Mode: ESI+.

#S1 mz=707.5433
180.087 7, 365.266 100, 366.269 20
Best ion formula, uncertain: C40H76NaO8+. Estimated probability 0.64. It comes off at 14.2 min.
Fragment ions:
- 365.266 = C20H38NaO4+

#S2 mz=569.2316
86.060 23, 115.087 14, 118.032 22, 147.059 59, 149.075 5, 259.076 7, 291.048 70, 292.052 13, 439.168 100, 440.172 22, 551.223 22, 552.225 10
Candidate ion formulas, none certain: C30H37N2O7S+ (score 0.55, explains 90%). Top candidate: [M+H]+ of C30H36N2O7S. Under C30H37N2O7S+: fragments: 551.223 C30H35N2O6S+, 439.168 C24H27N2O4S+, 291.048 C18H11O2S+, 149.075 C5H13N2OS+, 147.059 C5H11N2OS+, 118.032 C4H8NOS+, 115.087 C5H11N2O+, 86.060 C4H8NO+. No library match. It comes off at 8.5 min.

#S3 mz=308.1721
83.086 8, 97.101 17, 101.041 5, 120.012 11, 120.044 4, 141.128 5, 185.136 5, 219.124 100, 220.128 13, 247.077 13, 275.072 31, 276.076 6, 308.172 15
Best ion formula, uncertain: C14H30NO2S2+. Estimated probability 0.60. It comes off at 9.8 min.
Chance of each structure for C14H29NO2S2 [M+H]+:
- CCCCCCCCCCCSSCC(N)C(=O)O (in silico) (0.20)
- not listed (0.80)
Fragment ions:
- 83.086 = C6H11+
- 97.101 = C7H13+
- 101.041 = C5H9S+
- 120.012 = C3H6NO2S+
- 141.128 = C9H17O+
- 185.136 = C11H21S+
- 219.124 = C11H23S2+ (loss of C3H7NO2)
- 308.172 = C14H30NO2S2+ (precursor)

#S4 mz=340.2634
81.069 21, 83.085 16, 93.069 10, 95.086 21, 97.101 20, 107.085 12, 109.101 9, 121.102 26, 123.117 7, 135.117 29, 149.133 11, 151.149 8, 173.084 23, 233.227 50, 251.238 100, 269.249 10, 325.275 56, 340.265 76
Tentatively 1-methyl-2-[(Z)-tridec-3-enyl]quinolin-4-one, CCCCCCCCCC=CCCc1cc(=O)c2ccccc2n1C or a related isomer (C23H33NO, [M+H]+). Estimated probability 0.51. It comes off at 14.2 min.
Fragment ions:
- 81.069 = C6H9+
- 83.085 = C6H11+
- 93.069 = C7H9+
- 95.086 = C7H11+
- 97.101 = C7H13+
- 107.085 = C8H11+
- 109.101 = C8H13+
- 121.102 = C9H13+
- 123.117 = C9H15+
- 135.117 = C10H15+
- 149.133 = C11H17+
- 173.084 = C11H11NO+•
- 233.227 = C17H29+
- 251.238 = C17H31O+ (loss of C6H3N)
- 340.265 = C23H34NO+ (precursor)

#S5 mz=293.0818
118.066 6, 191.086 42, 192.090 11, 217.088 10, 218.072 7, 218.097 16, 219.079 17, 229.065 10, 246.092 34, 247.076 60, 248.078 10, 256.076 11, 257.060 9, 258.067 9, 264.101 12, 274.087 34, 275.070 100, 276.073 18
Neutral losses: H2O to 275.070, CH2O2 to 247.076, CH2O2 + H2O to 229.065. Candidate ion formulas, none certain: C18H13O4+ (score 0.82, explains 43%). Top candidate: [M+H]+ of C18H12O4. Under C18H13O4+: main product ions: 275.070 C18H11O3+, 247.076 C17H11O2+, 229.065 C17H9O+, 219.079 C16H11O+, 191.086 C15H11+. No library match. It comes off at 9.2 min.

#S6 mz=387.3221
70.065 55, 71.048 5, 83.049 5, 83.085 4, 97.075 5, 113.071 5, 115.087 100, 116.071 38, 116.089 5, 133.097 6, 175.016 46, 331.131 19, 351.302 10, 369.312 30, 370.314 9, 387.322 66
Tentatively 3-hydroxyhexadecanoyl ornithine, CCCCCCCCCCCCCC(O)CC(=O)NC(CCCN)C(=O)O or a related isomer (C21H42N2O4, [M+H]+). Likely class: Carboxylic acids and derivatives. Estimated probability 0.53. It comes off at 10.0 min.
Chance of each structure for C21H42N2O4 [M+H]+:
- 3-hydroxyhexadecanoyl ornithine, CCCCCCCCCCCCCC(O)CC(=O)NC(CCCN)C(=O)O (0.53)
- not listed (0.47)
Fragment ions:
- 70.065 = C4H8N+
- 71.048 = C4H7O+
- 83.049 = C5H7O+
- 83.085 = C6H11+
- 97.075 = C5H9N2+
- 113.071 = C5H9N2O+
- 115.087 = C5H11N2O+
- 116.071 = C5H10NO2+
- 133.097 = C5H13N2O2+
- 351.302 = C21H39N2O2+ (loss of 2 H2O)
- 369.312 = C21H41N2O3+ (loss of H2O)
- 387.322 = C21H43N2O4+ (precursor)

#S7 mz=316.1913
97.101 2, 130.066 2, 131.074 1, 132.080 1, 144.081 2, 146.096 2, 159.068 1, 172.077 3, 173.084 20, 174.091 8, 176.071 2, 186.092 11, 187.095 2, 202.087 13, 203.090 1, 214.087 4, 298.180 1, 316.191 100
C19H26NO3+; most likely C19H25NO3 as [M+H]+. No structure assigned. Likely class: Quinolines and derivatives. Estimated probability 0.85. It comes off at 9.4 min.
Fragment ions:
- 97.101 = C7H13+
- 132.080 = C9H10N+
- 144.081 = C10H10N+
- 146.096 = C10H12N+
- 172.077 = C11H10NO+
- 173.084 = C11H11NO+•
- 174.091 = C11H12NO+
- 176.071 = C10H10NO2+
- 186.092 = C12H12NO+
- 202.087 = C12H12NO2+
- 214.087 = C13H12NO2+
- 298.180 = C19H24NO2+ (loss of H2O)
- 316.191 = C19H26NO3+ (precursor)

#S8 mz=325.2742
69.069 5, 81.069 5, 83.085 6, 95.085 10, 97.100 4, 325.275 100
C20H37O3+; most likely C20H36O3 as [M+H]+. No structure assigned. Estimated probability 0.73. It comes off at 14.2 min.
Fragment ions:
- 69.069 = C5H9+
- 81.069 = C6H9+
- 83.085 = C6H11+
- 95.085 = C7H11+
- 97.100 = C7H13+
- 325.275 = C20H37O3+ (precursor)

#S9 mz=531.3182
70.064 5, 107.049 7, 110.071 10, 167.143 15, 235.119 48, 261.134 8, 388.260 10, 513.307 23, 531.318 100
Best ion formula, uncertain: C28H43N4O6+. Estimated probability 0.76. It comes off at 8.9 min.
Fragment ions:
- 70.064 = C4H8N+
- 107.049 = C7H7O+
- 110.071 = C5H8N3+
- 167.143 = C11H19O+
- 235.119 = C11H15N4O2+
- 388.260 = C22H34N3O3+
- 513.307 = C28H41N4O5+ (loss of H2O)
- 531.318 = C28H43N4O6+ (precursor)

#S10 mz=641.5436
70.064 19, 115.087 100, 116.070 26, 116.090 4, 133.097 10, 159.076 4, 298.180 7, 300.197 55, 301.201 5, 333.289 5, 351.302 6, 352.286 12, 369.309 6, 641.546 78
C37H73N2O6+; most likely C37H72N2O6 as [M+H]+. No structure assigned. Likely class: Carboxylic acids and derivatives. Estimated probability 0.82. It comes off at 17.6 min.
Fragment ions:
- 70.064 = C4H8N+
- 115.087 = C5H11N2O+
- 116.070 = C5H10NO2+
- 133.097 = C5H13N2O2+
- 159.076 = C6H11N2O3+
- 298.180 = C19H24NO2+
- 300.197 = C19H26NO2+
- 333.289 = C21H37N2O+
- 351.302 = C21H39N2O2+
- 352.286 = C24H36N2+•
- 641.546 = C37H73N2O6+ (precursor)

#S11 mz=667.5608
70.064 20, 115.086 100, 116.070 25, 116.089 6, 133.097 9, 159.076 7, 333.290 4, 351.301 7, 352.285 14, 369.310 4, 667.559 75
C39H75N2O6+; most likely C39H74N2O6 as [M+H]+. No structure assigned. Likely class: Carboxylic acids and derivatives. Estimated probability 0.88. It comes off at 17.9 min.
Chance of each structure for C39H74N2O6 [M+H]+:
- CCCCCCC=CCCCCCCCC(O)CC(=O)OC(CCCCCCCCCCCCC)CC(=O)NC(CCCN)C(=O)O (in silico) (0.11)
- not listed (0.89)
Fragment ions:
- 70.064 = C4H8N+
- 115.086 = C5H11N2O+
- 116.070 = C5H10NO2+
- 133.097 = C5H13N2O2+
- 159.076 = C6H11N2O3+
- 333.290 = C21H37N2O+
- 351.301 = C21H39N2O2+
- 352.285 = C21H38NO3+
- 369.310 = C21H41N2O3+
- 667.559 = C39H75N2O6+ (precursor)

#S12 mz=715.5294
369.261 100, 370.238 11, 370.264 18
Candidate ion formulas, none certain: C39H75N2O7S+ (score 0.37, explains 87%). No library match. It comes off at 12.9 min.

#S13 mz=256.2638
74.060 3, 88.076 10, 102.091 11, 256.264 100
[M+H]+ of C16H33NO; probably Palmitamide, CCCCCCCCCCCCCCCC(N)=O or a near isomer. Estimated probability 0.81. It comes off at 14.4 min.
Chance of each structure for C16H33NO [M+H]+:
- Palmitamide, CCCCCCCCCCCCCCCC(N)=O (0.47)
- N-tetradecylacetamide, CCCCCCCCCCCCCCNC(C)=O (0.12)
- amylamine-C11:0, CCCCCCCCCCC(=O)NCCCCC (0.05)
- N-methylpentadecanamide, CCCCCCCCCCCCCCC(=O)NC (0.05)
- N-dodecylbutanamide, CCCCCCCCCCCCNC(=O)CCC (0.03)
- not listed (0.28)
Fragment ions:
- 74.060 = C3H8NO+
- 88.076 = C4H10NO+
- 102.091 = C5H12NO+
- 256.264 = C16H34NO+ (precursor)

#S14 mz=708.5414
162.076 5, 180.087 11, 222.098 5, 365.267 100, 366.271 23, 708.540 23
Ion formula C41H74NO8+; adduct and structure open. It comes off at 14.2 min.

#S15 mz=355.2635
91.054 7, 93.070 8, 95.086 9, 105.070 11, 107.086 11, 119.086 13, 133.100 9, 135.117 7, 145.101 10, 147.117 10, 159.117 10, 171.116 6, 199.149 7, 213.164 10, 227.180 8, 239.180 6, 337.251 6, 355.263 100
C24H35O2+; most likely C24H38O4 as [M+H-2H2O]+. No structure assigned. Likely class: Steroids and steroid derivatives. Estimated probability 0.83. It comes off at 9.1 min.
Chance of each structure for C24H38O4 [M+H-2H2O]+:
- Apocholic acid, CC(CCC(=O)O)C1CCC2=C3CCC4CC(O)CCC4(C)C3CC(O)C21C (0.19)
- CC(CCC(=O)O)C1CCC2C3C(O)CC4CCC=CC4(C)C3CC(O)C12C (0.11)
- not listed (0.70)
Fragment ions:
- 91.054 = C7H7+
- 93.070 = C7H9+
- 95.086 = C7H11+
- 105.070 = C8H9+
- 107.086 = C8H11+
- 119.086 = C9H11+
- 135.117 = C10H15+
- 145.101 = C11H13+
- 147.117 = C11H15+
- 159.117 = C12H15+
- 171.116 = C13H15+
- 213.164 = C16H21+
- 227.180 = C17H23+
- 239.180 = C18H23+
- 337.251 = C24H33O+ (loss of H2O)
- 355.263 = C24H35O2+ (precursor)

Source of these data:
Organism: Burkholderia thailandensis
Acquired on: impact II
Extract: ethyl acetate (100%)
Material: bacterial culture extract
